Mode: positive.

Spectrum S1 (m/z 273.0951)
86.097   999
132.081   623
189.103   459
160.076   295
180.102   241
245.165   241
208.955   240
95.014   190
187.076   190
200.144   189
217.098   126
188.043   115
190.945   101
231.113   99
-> Low-mass fragments fit 95.014 C5H3O2+, 86.097 C5H12N+. RT 10.7 min.

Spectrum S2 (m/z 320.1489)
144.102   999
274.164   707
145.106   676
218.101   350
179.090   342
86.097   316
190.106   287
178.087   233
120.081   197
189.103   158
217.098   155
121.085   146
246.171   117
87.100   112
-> Low-mass fragments fit 144.102 C7H14NO2+, 120.081 C8H10N+, 86.097 C5H12N+. RT 10.7 min.

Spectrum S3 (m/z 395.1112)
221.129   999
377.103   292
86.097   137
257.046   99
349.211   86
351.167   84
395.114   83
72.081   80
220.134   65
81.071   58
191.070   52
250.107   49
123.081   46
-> Mass differences fit H2O to 377.103. Low-mass fragments fit 86.097 C5H12N+, 81.071 C6H9+, 72.081 C4H10N+. Ranked ion formulas (unconfirmed): C17H20ClN4O5+ (86% of fragment height). RT 10.7 min.

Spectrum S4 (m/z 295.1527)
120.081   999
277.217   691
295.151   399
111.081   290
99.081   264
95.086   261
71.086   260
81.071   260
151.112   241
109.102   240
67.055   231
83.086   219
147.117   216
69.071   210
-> Low-mass fragments fit 151.112 C10H15O+, 147.117 C11H15+, 120.081 C8H10N+, 111.081 C7H11O+, 109.102 C8H13+, 99.081 C6H11O+, 95.086 C7H11+, 83.086 C6H11+, 81.071 C6H9+, 71.086 C5H11+, 69.071 C5H9+, 67.055 C5H7+. RT 10.7 min.

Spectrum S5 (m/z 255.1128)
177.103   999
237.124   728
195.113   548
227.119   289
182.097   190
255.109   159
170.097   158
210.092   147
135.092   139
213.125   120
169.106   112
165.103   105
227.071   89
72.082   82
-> Mass differences fit CO to 227.119, CH3NO to 210.092. Low-mass fragments fit 170.097 C12H12N+, 165.103 C9H13N2O+, 135.092 C8H11N2+, 72.082 C4H10N+. RT 10.6 min.

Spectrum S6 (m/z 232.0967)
232.097   999 precursor
204.103   406 C12H14NO2+ loss of CO
214.107   292
208.956   123
186.112   113
88.077   97
188.108   87 C12H14NO+ loss of CO2
164.071   80 C9H10NO2+ loss of C4H4O
140.035   71 C6H6NO3+ loss of C7H8
176.071   70 C10H10NO2+ loss of C3H4O
152.071   60 C8H10NO2+ loss of C5H4O
190.945   58
186.092   51 C12H12NO+ loss of CH2O2
190.087   48 C11H12NO2+ loss of C2H2O
-> Best ion formula, uncertain: C13H14NO3+. May be an in-source fragment. RT 10.6 min.

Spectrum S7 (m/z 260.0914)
214.087   999 C13H12NO2+ loss of CH2O2
214.124   868
120.082   724 C8H10N+ loss of C6H4O4
260.092   700 precursor
186.055   403 C11H8NO2+ loss of C3H6O2
95.014   364 C5H3O2+ loss of C9H11NO2
195.958   349
86.097   329
131.049   245 C9H7O+ loss of C5H7NO3
154.931   244
136.922   205
172.944   203
70.066   199 C4H8N+ loss of C10H6O4
242.082   194 C14H12NO3+ loss of H2O
-> [M+H]+ of C14H13NO4; a weak lead is 2-(furan-2-carbonylamino)-3-phenylpropanoic acid, O=C(NC(Cc1ccccc1)C(=O)O)c1ccco1 or something close to it. RT 10.6 min.
Structure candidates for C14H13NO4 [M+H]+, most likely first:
- 2-(furan-2-carbonylamino)-3-phenylpropanoic acid, O=C(NC(Cc1ccccc1)C(=O)O)c1ccco1 (23%)
- not listed (77%)

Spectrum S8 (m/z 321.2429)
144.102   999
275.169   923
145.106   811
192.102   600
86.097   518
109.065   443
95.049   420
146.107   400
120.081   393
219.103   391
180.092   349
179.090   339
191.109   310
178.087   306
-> Low-mass fragments fit 120.081 C8H10N+, 109.065 C7H9O+, 95.049 C6H7O+, 86.097 C5H12N+. RT 10.7 min.

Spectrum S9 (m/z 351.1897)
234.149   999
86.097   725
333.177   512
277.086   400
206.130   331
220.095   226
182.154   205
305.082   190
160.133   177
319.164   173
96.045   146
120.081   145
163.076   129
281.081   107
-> Low-mass fragments fit 120.081 C8H10N+, 96.045 C5H6NO+, 86.097 C5H12N+. RT 10.7 min.

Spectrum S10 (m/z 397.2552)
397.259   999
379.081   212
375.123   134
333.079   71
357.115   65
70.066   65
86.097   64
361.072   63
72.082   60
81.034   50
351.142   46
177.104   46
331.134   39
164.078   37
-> Low-mass fragments fit 86.097 C5H12N+, 81.034 C5H5O+. RT 10.6 min.

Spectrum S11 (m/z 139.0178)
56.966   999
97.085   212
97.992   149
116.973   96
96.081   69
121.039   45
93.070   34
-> Likely calcium adduct ion: CaC4H7N2O+. RT 10.7 min.

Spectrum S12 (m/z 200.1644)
154.087   999
81.071   299 C6H9+ loss of C5H13NO2
95.086   255 C7H11+ loss of C4H11NO2
85.066   227 C5H9O+ loss of C6H13NO
147.117   217 C11H15+ loss of 2 H2O + NH3
165.128   180 C11H17O+ loss of H2O + NH3
128.951   176
67.055   106 C5H7+ loss of C6H15NO2
183.138   105 C11H19O2+ loss of NH3
106.993   94
71.050   92 C4H7O+ loss of C7H15NO
159.007   89
158.962   71
123.117   65 C9H15+ loss of C2H7NO2
-> Best ion formula, uncertain: C11H22NO2+. RT 10.6 min.

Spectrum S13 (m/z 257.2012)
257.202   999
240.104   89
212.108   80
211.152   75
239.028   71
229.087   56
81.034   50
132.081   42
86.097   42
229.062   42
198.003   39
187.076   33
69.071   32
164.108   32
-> Low-mass fragments fit 132.081 C9H10N+, 86.097 C5H12N+, 69.071 C5H9+. RT 10.7 min.

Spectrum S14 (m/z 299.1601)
144.102   999 C7H14NO2+ loss of C7H9NO3
80.050   129 C5H6N+
281.094   123
70.066   120 C4H8N+
254.082   85
95.050   78 C6H7O+
128.071   77 C6H10NO2+ loss of C8H13NO3
128.107   76 C7H14NO+ loss of C7H9NO4
112.076   73 C6H10NO+ loss of C8H13NO4
86.097   72 C5H12N+
57.071   61 C4H9+
140.071   61 C7H10NO2+ loss of C7H13NO3
105.070   61 C8H9+ loss of C6H14N2O5
271.144   60
-> Best ion formula, uncertain: C14H23N2O5+. This spectrum alone may not be enough to confirm it. RT 10.7 min.

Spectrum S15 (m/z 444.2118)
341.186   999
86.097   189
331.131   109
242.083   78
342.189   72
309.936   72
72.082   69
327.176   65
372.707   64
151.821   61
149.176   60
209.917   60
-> Low-mass fragments fit 86.097 C5H12N+, 72.082 C4H10N+. Ranked ion formulas (unconfirmed): C19H36NNaO7P+ (63% of fragment height). RT 10.7 min.

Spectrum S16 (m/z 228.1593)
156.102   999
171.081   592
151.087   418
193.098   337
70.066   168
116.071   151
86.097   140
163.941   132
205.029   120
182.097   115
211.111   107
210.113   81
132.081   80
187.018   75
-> Ion C12H22NO3+, likely [M+H]+ of C12H21NO3; structure open. RT 10.7 min.

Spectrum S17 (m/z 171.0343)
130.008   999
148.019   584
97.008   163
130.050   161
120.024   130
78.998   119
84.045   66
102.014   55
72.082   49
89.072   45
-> Low-mass fragments fit 84.045 C4H6NO+. RT 10.7 min.

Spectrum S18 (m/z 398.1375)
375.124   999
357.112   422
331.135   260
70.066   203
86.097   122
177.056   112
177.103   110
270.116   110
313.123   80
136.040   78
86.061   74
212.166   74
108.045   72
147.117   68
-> Low-mass fragments fit 147.117 C11H15+, 108.045 C6H6NO+, 86.097 C5H12N+, 86.061 C4H8NO+, 70.066 C4H8N+. RT 10.6 min.

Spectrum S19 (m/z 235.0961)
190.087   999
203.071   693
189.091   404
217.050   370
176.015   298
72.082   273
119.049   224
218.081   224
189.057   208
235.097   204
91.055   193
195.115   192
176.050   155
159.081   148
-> The ion is C13H15O4+. RT 10.6 min.

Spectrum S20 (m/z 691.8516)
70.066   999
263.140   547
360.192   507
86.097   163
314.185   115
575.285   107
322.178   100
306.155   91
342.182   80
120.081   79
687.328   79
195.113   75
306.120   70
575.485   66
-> Low-mass fragments fit 120.081 C8H10N+, 86.097 C5H12N+, 70.066 C4H8N+. RT 10.7 min.

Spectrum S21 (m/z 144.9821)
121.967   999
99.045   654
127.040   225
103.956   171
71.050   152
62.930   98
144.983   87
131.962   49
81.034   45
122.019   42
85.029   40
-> Likely inorganic or metal-containing ion. This scan alone may not settle the call. RT 10.7 min.

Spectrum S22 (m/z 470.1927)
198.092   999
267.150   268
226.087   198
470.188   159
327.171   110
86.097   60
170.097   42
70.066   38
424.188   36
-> Low-mass fragments fit 86.097 C5H12N+. Ranked ion formulas (unconfirmed): C25H32N3O2S2+ (87% of fragment height); C24H28N3O7+ (82% of fragment height). RT 10.7 min.

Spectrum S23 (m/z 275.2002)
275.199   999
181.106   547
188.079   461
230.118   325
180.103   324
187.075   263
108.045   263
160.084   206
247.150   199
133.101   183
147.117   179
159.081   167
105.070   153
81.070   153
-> Low-mass fragments fit 133.101 C10H13+, 105.070 C8H9+, 81.070 C6H9+. RT 10.6 min.

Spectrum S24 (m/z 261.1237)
261.125   999 precursor
120.081   799 C8H10N+ loss of C6H7NO3
86.097   439 C5H12N+ loss of C9H5NO3
94.029   278 C5H4NO+ loss of C9H13NO2
188.144   246
233.166   241
202.087   220 C12H12NO2+ loss of C2H5NO
70.066   219 C4H8N+ loss of C10H9NO3
174.055   218 C10H8NO2+ loss of C4H9NO
244.097   215 C14H14NO3+ loss of NH3
151.076   176 C9H11O2+ loss of C5H6N2O
136.076   173 C8H10NO+ loss of C6H7NO2
216.139   157
243.113   104 C14H15N2O2+ loss of H2O
-> Likely cyclo(tyrosyl-prolyl), O=C1NC(Cc2ccc(O)cc2)C(=O)N2CCCC12 or a close isomer (C14H16N2O3, [M+H]+). RT 10.6 min.
Structure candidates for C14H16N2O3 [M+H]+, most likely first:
- cyclo(tyrosyl-prolyl), O=C1NC(Cc2ccc(O)cc2)C(=O)N2CCCC12 (10%)
- not listed (90%)

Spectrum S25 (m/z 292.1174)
165.055   999 C9H9O3+ loss of C6H9NO2
274.144   686
109.089   525
256.133   383
97.029   371 C5H5O2+ loss of C10H13NO3
136.076   369 C8H10NO+ loss of C7H8O4
214.087   286 C13H12NO2+ loss of C2H6O3
168.103   275 C9H14NO2+ loss of C6H4O3
110.097   230 C7H12N+ loss of C8H6O5
246.113   212 C14H16NO3+ loss of CH2O2
190.087   203 C11H12NO2+ loss of C4H6O3
292.119   200 precursor
256.097   188 C15H14NO3+ loss of 2 H2O
186.056   168 C11H8NO2+ loss of C4H10O3
-> Ion C15H18NO5+, likely [M+H]+ of C15H17NO5; structure open. RT 10.6 min.

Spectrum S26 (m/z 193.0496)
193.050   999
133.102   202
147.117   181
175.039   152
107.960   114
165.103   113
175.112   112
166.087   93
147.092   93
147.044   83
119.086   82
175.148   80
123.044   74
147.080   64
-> Best ion formula, uncertain: C10H9O4+. RT 10.7 min.

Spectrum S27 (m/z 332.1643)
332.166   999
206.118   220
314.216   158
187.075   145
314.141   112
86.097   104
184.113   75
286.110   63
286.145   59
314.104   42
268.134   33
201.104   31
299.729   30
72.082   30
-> Low-mass fragments fit 86.097 C5H12N+, 72.082 C4H10N+. RT 10.7 min.

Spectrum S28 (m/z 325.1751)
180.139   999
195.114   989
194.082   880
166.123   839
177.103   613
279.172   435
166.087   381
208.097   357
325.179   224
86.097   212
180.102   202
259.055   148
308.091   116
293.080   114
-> Mass differences fit CH2O2 to 279.172. Ranked ion formulas (unconfirmed): C16H25N2O5+ (78% of fragment height). The first would be C16H24N2O5 as [M+H]+. If C16H25N2O5+: peaks explained: 279.172 C15H23N2O3+, 208.097 C11H14NO3+, 195.114 C10H15N2O2+, 194.082 C10H12NO3+, 180.139 C11H18NO+, 180.102 C10H14NO2+, 177.103 C10H13N2O+, 166.123 C10H16NO+, 166.087 C9H12NO2+, 86.097 C5H12N+. RT 10.6 min.

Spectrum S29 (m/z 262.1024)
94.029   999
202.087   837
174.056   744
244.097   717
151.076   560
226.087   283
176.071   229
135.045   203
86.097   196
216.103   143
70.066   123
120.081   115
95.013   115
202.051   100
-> Low-mass fragments fit 120.081 C8H10N+, 95.013 C5H3O2+, 94.029 C5H4NO+, 70.066 C4H8N+. RT 10.7 min.

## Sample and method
Source given for the study: cereal vinegar sediment (food)
Mass spectrometer: Q Exactive HF-X
Material: cereal vinegar sediment
Extract: 80% methanol
Method: positive mode, HSS T3, Q Exactive HF-X
Project: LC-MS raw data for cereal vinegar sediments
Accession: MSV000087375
